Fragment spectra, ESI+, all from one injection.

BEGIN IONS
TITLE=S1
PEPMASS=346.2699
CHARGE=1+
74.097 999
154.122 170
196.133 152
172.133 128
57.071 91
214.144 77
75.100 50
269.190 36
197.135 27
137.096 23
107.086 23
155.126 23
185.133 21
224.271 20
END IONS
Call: Formula candidates: C17H36N3O4+ (65% of fragment height). Fragments with one fitting formula: 172.133 C9H18NO2+, 154.122 C9H16NO+, 74.097 C4H12N+. Retention 2.0 min.

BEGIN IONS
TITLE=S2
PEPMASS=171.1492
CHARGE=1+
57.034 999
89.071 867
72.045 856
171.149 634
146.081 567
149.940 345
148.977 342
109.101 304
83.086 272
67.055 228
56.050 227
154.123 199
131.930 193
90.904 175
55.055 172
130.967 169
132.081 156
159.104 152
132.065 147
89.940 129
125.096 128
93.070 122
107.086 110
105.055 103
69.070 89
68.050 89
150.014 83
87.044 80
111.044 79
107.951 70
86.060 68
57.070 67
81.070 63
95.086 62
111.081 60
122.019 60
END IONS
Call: C9H19N2O+; most likely C9H18N2O as [M+H]+. No structure assigned. Confidence 0.79. Retention 2.0 min.
Assigned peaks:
  55.055 C4H7+
  56.050 C3H6N+
  57.034 C3H5O+
  57.070 C4H9+
  67.055 C5H7+
  68.050 C4H6N+
  69.070 C5H9+
  72.045 C3H6NO+
  81.070 C6H9+
  83.086 C6H11+
  86.060 C4H8NO+
  89.071 C3H9N2O+
  93.070 C7H9+
  95.086 C7H11+
  107.086 C8H11+
  109.101 C8H13+
  111.081 C7H11O+
  125.096 C8H13O+
  154.123 C9H16NO+
  171.149 C9H19N2O+ (precursor)

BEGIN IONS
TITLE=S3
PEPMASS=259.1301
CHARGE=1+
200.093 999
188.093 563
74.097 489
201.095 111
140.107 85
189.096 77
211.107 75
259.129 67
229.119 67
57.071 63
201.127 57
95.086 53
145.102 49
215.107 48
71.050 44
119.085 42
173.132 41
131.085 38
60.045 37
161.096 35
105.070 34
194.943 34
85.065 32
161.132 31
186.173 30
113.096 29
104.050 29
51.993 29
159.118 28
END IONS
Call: Fragments with one fitting formula: 140.107 C8H14NO+, 95.086 C7H11+. Retention 2.0 min.

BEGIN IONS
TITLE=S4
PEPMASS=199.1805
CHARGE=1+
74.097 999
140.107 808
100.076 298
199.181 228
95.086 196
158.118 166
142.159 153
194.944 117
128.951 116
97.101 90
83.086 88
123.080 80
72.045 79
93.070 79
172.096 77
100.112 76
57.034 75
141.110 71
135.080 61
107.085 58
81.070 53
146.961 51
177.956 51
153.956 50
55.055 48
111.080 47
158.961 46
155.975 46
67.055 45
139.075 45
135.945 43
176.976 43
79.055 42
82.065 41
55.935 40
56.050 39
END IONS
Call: C11H23N2O+; most likely C11H22N2O as [M+H]+. No structure assigned. This scan alone may not settle the call. Confidence 0.91. Retention 2.0 min.
Ranked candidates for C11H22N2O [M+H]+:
  3-cyclohexyl-1,1-diethylurea, CCN(CC)C(=O)NC1CCCCC1: 0.41
  not listed: 0.59
Assigned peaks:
  55.055 C4H7+
  57.034 C3H5O+
  67.055 C5H7+
  72.045 C3H6NO+
  74.097 C4H12N+
  79.055 C6H7+
  81.070 C6H9+
  82.065 C5H8N+
  83.086 C6H11+
  93.070 C7H9+
  95.086 C7H11+
  97.101 C7H13+
  100.076 C5H10NO+
  100.112 C6H14N+
  107.085 C8H11+
  111.080 C7H11O+
  140.107 C8H14NO+
  142.159 C9H20N+
  199.181 C11H23N2O+ (precursor)

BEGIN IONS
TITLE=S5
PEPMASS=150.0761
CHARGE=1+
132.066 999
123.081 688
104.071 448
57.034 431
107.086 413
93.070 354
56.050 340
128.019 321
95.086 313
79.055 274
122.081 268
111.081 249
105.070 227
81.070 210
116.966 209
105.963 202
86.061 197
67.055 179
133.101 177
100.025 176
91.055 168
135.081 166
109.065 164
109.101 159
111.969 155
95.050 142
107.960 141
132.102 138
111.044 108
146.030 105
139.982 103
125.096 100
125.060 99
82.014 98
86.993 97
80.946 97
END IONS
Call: C5H12NO4+; most likely C5H11NO4 as [M+H]+. No structure assigned. Some main peaks are unassigned, so the spectrum may be mixed. Retention 2.0 min.

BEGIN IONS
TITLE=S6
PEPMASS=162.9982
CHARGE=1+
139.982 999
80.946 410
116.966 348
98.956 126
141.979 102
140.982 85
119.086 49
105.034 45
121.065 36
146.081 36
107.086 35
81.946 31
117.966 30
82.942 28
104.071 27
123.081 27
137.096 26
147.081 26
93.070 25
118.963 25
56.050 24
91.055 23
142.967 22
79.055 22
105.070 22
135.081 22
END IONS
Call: Reads as inorganic or metal-containing ion. Confidence 0.80. Retention 2.0 min.

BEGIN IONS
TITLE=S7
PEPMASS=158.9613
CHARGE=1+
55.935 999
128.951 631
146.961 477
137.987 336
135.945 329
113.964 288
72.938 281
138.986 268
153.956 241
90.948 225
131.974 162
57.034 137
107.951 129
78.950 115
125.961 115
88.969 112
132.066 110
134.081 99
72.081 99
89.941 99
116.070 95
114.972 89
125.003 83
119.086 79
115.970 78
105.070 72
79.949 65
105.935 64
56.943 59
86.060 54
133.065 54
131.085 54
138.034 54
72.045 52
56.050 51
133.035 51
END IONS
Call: Reads as inorganic or metal-containing ion. Confidence 0.80. Retention 2.0 min.

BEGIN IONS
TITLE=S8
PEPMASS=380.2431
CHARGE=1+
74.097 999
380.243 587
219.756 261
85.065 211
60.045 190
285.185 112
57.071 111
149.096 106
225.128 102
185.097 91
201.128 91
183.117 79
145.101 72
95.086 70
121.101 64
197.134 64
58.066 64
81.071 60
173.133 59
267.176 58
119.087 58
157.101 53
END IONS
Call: Tentative composition C21H34NO5+. Confidence 0.73. Retention 2.0 min.
Ranked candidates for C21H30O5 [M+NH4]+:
  C=C1C(=O)C23CC1CCC2C1(C)C(O)CCC(C)(C(=O)OC)C1CC3O: 0.12
  not listed: 0.88
Assigned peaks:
  57.071 C4H9+
  58.066 C3H8N+
  60.045 C2H6NO+
  74.097 C4H12N+
  81.071 C6H9+
  85.065 C5H9O+
  95.086 C7H11+
  119.087 C9H11+
  157.101 C12H13+
  183.117 C14H15+
  185.097 C13H13O+
  201.128 C14H17O+
  267.176 C19H23O+
  285.185 C19H25O2+
  380.243 C21H34NO5+ (precursor)

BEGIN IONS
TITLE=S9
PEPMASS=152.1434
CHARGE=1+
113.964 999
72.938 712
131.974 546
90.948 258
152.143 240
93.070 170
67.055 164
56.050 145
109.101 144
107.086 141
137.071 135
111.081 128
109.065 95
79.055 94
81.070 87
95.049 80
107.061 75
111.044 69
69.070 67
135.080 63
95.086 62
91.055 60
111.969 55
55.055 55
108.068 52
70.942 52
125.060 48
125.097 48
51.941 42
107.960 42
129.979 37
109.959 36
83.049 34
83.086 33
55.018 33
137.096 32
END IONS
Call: Tentative composition C10H18N+. Some main peaks are unassigned, so the spectrum may be mixed. Retention 2.1 min.

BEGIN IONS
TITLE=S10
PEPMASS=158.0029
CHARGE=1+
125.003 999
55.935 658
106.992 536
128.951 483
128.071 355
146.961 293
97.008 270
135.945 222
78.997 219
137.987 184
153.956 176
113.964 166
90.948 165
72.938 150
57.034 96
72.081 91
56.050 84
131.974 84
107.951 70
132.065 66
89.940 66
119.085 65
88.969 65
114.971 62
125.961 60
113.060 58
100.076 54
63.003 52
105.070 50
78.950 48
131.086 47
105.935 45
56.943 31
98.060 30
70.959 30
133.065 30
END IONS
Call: Not annotated. Retention 2.0 min.

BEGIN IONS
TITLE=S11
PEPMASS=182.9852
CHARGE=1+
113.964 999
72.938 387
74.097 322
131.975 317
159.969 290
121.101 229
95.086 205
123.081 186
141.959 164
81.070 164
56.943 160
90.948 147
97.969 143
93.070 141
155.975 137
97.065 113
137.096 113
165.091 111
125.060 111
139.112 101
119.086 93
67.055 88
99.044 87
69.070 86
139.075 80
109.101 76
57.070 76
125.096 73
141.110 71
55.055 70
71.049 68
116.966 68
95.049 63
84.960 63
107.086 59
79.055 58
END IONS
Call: Reads as iron adduct ion (FeC5H7N2O2+). This scan alone may not settle the call. Confidence 0.92. Retention 2.0 min.

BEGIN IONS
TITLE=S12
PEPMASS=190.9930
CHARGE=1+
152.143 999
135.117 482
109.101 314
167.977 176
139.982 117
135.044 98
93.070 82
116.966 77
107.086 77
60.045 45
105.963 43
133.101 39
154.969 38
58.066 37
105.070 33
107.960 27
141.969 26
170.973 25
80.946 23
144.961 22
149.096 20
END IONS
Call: Reads as inorganic or metal-containing ion. This scan alone may not settle the call. Confidence 0.78. Retention 2.0 min.

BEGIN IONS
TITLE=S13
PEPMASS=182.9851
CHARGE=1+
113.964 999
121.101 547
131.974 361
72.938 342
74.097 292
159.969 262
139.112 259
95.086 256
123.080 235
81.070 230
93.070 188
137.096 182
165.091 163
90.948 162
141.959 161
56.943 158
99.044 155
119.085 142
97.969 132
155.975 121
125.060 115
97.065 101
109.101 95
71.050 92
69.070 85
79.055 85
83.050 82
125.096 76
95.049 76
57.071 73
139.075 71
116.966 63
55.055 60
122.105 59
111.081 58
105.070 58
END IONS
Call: Reads as iron adduct ion (FeC5H7N2O2+). This scan alone may not settle the call. Confidence 0.92. Retention 2.1 min.

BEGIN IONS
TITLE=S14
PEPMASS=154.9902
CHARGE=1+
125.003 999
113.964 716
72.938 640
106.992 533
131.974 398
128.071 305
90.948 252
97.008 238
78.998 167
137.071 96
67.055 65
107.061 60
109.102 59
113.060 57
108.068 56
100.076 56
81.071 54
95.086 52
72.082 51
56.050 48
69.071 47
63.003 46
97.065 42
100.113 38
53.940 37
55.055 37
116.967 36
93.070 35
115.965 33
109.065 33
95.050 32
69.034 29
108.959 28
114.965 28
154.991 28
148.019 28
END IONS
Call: Reads as iron adduct ion (FeC4H7N2O+). Confidence 0.90. Retention 2.0 min.

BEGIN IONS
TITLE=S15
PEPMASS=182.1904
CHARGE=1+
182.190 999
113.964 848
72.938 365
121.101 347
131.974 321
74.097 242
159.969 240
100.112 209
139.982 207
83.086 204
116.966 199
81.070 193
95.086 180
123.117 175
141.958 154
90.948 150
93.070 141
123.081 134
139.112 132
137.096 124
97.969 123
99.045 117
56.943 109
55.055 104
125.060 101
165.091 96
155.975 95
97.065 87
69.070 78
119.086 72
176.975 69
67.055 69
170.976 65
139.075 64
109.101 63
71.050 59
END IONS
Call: Ion formula C12H24N+; adduct and structure open. Some main peaks are unassigned, so the spectrum may be mixed. Retention 2.0 min.

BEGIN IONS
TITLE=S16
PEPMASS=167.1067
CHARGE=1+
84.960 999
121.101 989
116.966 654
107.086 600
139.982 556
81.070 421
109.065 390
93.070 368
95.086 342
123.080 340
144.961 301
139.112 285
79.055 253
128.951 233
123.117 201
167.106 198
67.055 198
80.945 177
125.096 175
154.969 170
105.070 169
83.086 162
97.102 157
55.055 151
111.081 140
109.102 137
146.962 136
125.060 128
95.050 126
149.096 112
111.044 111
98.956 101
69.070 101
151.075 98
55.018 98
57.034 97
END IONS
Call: C10H15O2+; most likely C10H14O2 as [M+H]+. No structure assigned. Confidence 0.95. Retention 2.0 min.
Assigned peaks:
  55.018 C3H3O+
  55.055 C4H7+
  57.034 C3H5O+
  67.055 C5H7+
  69.070 C5H9+
  79.055 C6H7+
  81.070 C6H9+
  83.086 C6H11+
  93.070 C7H9+
  95.050 C6H7O+
  95.086 C7H11+
  97.102 C7H13+
  105.070 C8H9+
  107.086 C8H11+
  109.065 C7H9O+
  109.102 C8H13+
  111.044 C6H7O2+
  111.081 C7H11O+
  123.080 C8H11O+
  125.060 C7H9O2+
  125.096 C8H13O+
  139.112 C9H15O+
  151.075 C9H11O2+
  167.106 C10H15O2+ (precursor)

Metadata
Source given for the study: environmental samples
Mass spectrometer: Q Exactive HF
Preparation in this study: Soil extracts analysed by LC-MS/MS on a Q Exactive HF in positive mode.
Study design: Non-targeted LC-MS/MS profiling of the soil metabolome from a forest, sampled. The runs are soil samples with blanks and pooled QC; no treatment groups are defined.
Sample metadata: setting: forest; method: positive mode LC-MS/MS, Q Exactive HF; material: forest soil
Project: Tuebingen Forest Soil Meta-Metabolome
Keywords: Soil, Meta-Metabolome
Accession: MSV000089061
